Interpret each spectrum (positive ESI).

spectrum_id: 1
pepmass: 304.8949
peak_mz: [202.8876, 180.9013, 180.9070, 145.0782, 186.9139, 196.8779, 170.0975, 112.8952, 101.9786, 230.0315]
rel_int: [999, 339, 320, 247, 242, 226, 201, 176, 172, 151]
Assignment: Reads as inorganic or metal-containing ion. A better scan would help confirm this. (p = 0.78). Retention 0.7 min. Collision energy 15.

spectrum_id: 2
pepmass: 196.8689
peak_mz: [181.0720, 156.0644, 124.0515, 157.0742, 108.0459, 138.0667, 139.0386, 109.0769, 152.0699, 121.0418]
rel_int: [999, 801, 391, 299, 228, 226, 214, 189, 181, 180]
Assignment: No formula scored well. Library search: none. The spectrum may be mixed. Retention 0.8 min. Collision energy 15.

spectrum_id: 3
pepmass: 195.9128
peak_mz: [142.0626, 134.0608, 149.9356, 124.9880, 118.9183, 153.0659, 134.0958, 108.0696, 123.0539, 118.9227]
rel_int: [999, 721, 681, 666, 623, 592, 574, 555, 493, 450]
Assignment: No formula scored well. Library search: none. The spectrum may be mixed. Retention 1.4 min. Collision energy 15.

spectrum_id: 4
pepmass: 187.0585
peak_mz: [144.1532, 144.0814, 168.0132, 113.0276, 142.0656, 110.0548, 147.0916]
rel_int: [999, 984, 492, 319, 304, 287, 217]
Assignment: No formula scored well. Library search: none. Retention 1.5 min. Collision energy 15.

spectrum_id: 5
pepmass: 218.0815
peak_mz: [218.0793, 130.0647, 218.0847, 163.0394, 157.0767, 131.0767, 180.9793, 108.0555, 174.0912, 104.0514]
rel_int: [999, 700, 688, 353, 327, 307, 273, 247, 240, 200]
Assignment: Best ion formula, uncertain: C12H12NO3+. Some main peaks are unassigned, so the spectrum may be mixed. Retention 1.5 min. Collision energy 15.

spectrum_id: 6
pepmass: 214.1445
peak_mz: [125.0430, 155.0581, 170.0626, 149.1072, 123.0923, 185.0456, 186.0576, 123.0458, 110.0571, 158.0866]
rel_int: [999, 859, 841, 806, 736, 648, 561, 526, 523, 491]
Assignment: Best ion formula, uncertain: C11H20NO3+. A better scan would help confirm this. Some main peaks are unassigned, so the spectrum may be mixed. The spectrum may be mixed. Retention 1.8 min. Collision energy 15.

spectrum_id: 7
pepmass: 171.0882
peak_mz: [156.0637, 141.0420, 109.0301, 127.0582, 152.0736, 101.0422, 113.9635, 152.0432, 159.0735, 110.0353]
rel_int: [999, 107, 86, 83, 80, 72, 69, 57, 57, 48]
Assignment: Best ion formula, uncertain: C6H11N4O2+. (p = 0.76). Retention 1.8 min. Collision energy 15.
Peak formulas, by exact mass: 110.0353: C4H4N3O+ loss of C2H7NO; 141.0420: C4H5N4O2+ loss of C2H6

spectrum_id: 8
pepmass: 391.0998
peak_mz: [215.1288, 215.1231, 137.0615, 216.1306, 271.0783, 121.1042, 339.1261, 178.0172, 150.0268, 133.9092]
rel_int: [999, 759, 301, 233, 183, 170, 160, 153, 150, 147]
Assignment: Best ion formula, uncertain: C17H20NaO9+. A better scan would help confirm this. Some main peaks are unassigned, so the spectrum may be mixed. Retention 2.2 min. Collision energy 15.

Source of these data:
Instrument: Waters SYNAPT G2-S
